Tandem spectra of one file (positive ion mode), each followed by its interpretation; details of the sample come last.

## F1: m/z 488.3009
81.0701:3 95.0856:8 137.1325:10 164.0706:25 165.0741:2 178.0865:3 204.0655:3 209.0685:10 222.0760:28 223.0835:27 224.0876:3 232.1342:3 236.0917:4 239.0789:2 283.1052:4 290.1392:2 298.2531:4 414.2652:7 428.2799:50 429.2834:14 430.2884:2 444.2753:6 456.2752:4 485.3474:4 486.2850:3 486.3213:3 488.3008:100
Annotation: Neutral losses: C2H4O2 to 428.2799. Fragments with one fitting formula: 95.0856 C7H11+, 81.0701 C6H9+. Formula candidates: C28H42NO6+, score 0.43. It comes off at 8.3 min.

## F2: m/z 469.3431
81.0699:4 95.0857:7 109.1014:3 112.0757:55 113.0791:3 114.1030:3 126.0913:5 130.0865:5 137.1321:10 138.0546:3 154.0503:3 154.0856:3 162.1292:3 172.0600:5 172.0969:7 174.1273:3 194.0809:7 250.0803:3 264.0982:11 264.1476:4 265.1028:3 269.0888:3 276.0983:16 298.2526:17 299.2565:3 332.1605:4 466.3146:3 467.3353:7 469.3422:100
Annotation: Likely formula C29H44N2O3 ([M+H]+, ion C29H45N2O3+). It comes off at 8.2 min.
Fragment ions: 81.0699 = C6H9+ | 95.0857 = C7H11+ | 109.1014 = C8H13+ | 112.0757 = C6H10NO+ | 126.0913 = C7H12NO+ | 130.0865 = C6H12NO2+ | 138.0546 = C7H8NO2+ | 154.0503 = C7H8NO3+ | 154.0856 = C8H12NO2+ | 172.0969 = C8H14NO3+ | 174.1273 = C12H16N+ | 194.0809 = C10H12NO3+ | 298.2526 = C21H32N+

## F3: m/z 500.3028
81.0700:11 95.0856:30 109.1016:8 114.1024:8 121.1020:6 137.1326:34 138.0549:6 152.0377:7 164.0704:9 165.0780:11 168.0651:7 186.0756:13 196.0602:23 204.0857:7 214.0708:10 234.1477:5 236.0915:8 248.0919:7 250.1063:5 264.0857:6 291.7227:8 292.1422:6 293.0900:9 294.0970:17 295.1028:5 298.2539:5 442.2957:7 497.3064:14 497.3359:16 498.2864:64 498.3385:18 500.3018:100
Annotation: Fragments with one fitting formula: 121.1020 C9H13+, 109.1016 C8H13+, 95.0856 C7H11+, 81.0700 C6H9+. Formula candidates: C29H42NO6+, score 0.09. It comes off at 8.4 min.

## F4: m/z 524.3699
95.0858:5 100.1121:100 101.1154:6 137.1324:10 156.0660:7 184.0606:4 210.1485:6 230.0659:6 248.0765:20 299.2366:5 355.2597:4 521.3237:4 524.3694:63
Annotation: Fragments with one fitting formula: 100.1121 C6H14N+. Formula candidates: C26H55NO7P+, score 0.23. It comes off at 8.2 min.

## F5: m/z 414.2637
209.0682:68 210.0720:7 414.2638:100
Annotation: Ion formula probably C25H36NO4+. It comes off at 8.3 min.
Ranked candidates for C25H35NO4 [M+H]+: COc1cc2c(c(OC)c1OCC=C(C)CCC=C(C)CCC=C(C)C)CNC2=O (in silico): 0.08 | CC(C)=CCCC(C)=CCCC(C)=CCc1c(O)cc2c(c1O)CN(CCO)C2=O: 0.03 | other: 0.89

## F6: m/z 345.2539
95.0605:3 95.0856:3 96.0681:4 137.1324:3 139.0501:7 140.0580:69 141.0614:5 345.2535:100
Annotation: Formula candidates: C21H33N2O2+, score 0.30. It comes off at 8.2 min.

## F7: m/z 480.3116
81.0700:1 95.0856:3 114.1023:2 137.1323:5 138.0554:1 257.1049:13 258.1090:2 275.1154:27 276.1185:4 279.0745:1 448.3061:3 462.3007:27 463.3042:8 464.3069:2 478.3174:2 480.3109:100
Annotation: Neutral losses: H2O to 462.3007. Fragments with one fitting formula: 95.0856 C7H11+. It comes off at 8.2 min.

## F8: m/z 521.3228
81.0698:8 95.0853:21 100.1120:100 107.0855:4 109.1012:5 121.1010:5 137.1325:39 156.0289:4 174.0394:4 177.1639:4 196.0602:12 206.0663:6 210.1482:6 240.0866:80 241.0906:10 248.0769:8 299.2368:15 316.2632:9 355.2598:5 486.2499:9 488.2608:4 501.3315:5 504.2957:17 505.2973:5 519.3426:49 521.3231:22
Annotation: Ion formula probably C28H45N2O7+. It comes off at 8.2 min.
Fragment ions: 81.0698 = C6H9+ | 95.0853 = C7H11+ | 100.1120 = C6H14N+ | 107.0855 = C8H11+ | 109.1012 = C8H13+ | 121.1010 = C9H13+ | 156.0289 = C6H6NO4+ | 174.0394 = C6H8NO5+ | 177.1639 = C13H21+ | 196.0602 = C9H10NO4+ | 206.0663 = C7H12NO6+ | 210.1482 = C12H20NO2+ | 240.0866 = C11H14NO5+ | 248.0769 = C9H14NO7+ | 299.2368 = C21H31O+ | 316.2632 = C21H34NO+ | 355.2598 = C19H35N2O4+ | 504.2957 = C28H42NO7+ | 521.3231 = C28H45N2O7+ (precursor)

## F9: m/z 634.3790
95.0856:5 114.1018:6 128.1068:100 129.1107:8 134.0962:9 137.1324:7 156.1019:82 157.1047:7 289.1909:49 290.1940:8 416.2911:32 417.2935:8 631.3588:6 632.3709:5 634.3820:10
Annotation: Fragments with one fitting formula: 134.0962 C9H12N+, 114.1018 C5H12N3+. It comes off at 8.2 min.

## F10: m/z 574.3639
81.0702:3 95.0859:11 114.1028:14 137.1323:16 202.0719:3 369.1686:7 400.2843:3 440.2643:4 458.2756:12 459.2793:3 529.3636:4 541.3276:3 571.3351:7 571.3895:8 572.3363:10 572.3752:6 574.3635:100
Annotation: Fragments with one fitting formula: 95.0859 C7H11+, 81.0702 C6H9+. It comes off at 8.2 min.

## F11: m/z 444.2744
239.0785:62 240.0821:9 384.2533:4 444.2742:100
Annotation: Formula candidates: C26H38NO5+, score 0.59. It comes off at 8.3 min.

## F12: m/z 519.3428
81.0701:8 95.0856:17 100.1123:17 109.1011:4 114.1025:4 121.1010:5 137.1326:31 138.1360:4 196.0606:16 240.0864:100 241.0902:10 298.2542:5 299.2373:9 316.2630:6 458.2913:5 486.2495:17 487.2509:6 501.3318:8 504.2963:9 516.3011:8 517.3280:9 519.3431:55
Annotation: Formula candidates: C29H47N2O6+, score 0.50. Under C29H47N2O6+: fragment formulas: 501.3318 C29H45N2O5+, 458.2913 C27H40NO5+, 316.2630 C21H34NO+, 299.2373 C21H31O+, 298.2542 C21H32N+, 240.0864 C11H14NO5+, 196.0606 C9H10NO4+, 121.1010 C9H13+, 109.1011 C8H13+, 100.1123 C6H14N+, 95.0856 C7H11+, 81.0701 C6H9+. It comes off at 8.3 min.

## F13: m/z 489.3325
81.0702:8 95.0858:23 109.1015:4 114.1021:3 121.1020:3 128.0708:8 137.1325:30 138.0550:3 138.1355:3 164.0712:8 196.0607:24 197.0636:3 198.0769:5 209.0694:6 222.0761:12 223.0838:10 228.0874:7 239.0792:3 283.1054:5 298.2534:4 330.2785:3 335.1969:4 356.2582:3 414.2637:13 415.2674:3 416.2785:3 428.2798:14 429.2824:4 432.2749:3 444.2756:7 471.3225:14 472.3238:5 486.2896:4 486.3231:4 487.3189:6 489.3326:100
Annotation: Neutral losses: H2O to 471.3225, C2H7N to 444.2756. Formula candidates: C28H45N2O5+, score 0.77. Under C28H45N2O5+: assigned ions: 471.3225 C28H43N2O4+, 444.2756 C26H38NO5+, 432.2749 C25H38NO5+, 428.2798 C26H38NO4+, 416.2785 C25H38NO4+, 414.2637 C25H36NO4+, 356.2582 C23H34NO2+, 335.1969 C18H27N2O4+, 330.2785 C22H36NO+, 298.2534 C21H32N+, 228.0874 C10H14NO5+, 222.0761 C11H12NO4+, 209.0694 C13H9N2O+, 198.0769 C9H12NO4+, 196.0607 C9H10NO4+, 164.0712 C9H10NO2+, 138.0550 C7H8NO2+, 128.0708 C6H10NO2+, 121.1020 C9H13+, 109.1015 C8H13+, 95.0858 C7H11+, 81.0702 C6H9+. It comes off at 8.4 min.

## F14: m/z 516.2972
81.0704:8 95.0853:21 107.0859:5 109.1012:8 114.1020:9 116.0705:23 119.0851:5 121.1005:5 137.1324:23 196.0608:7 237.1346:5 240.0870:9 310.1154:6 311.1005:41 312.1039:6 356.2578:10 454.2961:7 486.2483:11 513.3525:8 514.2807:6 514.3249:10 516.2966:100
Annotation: Fragments with one fitting formula: 119.0851 C9H11+, 116.0705 C5H10NO2+, 109.1012 C8H13+, 107.0859 C8H11+, 95.0853 C7H11+, 81.0704 C6H9+. It comes off at 8.2 min.

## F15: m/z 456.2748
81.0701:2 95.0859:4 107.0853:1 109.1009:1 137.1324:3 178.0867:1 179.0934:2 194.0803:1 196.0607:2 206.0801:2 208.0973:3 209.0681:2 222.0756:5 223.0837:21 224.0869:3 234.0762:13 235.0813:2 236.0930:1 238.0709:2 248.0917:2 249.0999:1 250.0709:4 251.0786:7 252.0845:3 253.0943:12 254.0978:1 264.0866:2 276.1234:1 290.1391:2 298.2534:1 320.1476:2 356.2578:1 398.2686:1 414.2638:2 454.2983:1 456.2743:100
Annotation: Ion formula probably C25H39NNaO5+. Another ion of the same compound would help confirm this. It comes off at 8.3 min.
Fragment ions: 81.0701 = C6H9+ | 95.0859 = C7H11+ | 107.0853 = C8H11+ | 109.1009 = C8H13+ | 178.0867 = C10H12NO2+ | 194.0803 = C10H12NO3+ | 196.0607 = C9H10NO4+ | 208.0973 = C11H14NO3+ | 222.0756 = C11H12NO4+ | 234.0762 = C12H12NO4+ | 236.0930 = C12H14NO4+ | 238.0709 = C11H12NO5+ | 248.0917 = C13H14NO4+ | 250.0709 = C12H12NO5+ | 264.0866 = C13H14NO5+ | 276.1234 = C15H18NO4+ | 290.1391 = C16H20NO4+ | 298.2534 = C21H32N+ | 456.2743 = C25H39NNaO5+ (precursor)

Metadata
Source: Dictyonella (sponge)
Run details: extract: dichloromethane-methanol (1:1); material: frozen sponge tissue; setting: Solomon Islands; method: C18 reversed phase, positive ESI, Bruker ImpactII Qq-TOF
Project: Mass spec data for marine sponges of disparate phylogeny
Tags: Marine sponge, Natural products
